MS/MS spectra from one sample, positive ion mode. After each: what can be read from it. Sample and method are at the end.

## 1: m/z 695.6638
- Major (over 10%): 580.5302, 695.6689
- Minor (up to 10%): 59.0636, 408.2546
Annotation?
Formula candidates: C43H87N2O4+ 0.69. tR 10.0 min.

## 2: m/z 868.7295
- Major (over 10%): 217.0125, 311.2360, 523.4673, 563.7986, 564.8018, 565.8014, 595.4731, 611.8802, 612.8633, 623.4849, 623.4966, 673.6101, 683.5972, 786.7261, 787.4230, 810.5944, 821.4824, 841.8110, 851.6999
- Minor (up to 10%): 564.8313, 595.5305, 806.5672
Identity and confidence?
Tentative composition C53H99NNaO6+. Another ion of the same compound would help confirm this. tR 10.1 min.

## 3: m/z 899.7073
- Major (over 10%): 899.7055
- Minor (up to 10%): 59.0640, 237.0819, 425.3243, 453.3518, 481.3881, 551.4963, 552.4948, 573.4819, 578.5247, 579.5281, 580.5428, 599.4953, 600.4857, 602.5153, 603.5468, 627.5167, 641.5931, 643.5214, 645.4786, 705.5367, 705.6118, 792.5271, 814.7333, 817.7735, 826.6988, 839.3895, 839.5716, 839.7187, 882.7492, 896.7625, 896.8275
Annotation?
Ion formula C57H96NaO6+; adduct and structure open. Another ion of the same compound would help confirm this. tR 10.2 min.

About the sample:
Organism or sample type: Mus musculus
Run details: material: Retina; health: diabetic; method: positive ion mode; genotype: db/db diabetic
Study: Metabolomics Workbench ST000667 - GNPS - Diabetic Microvascular Plasma/Tissue Comparison
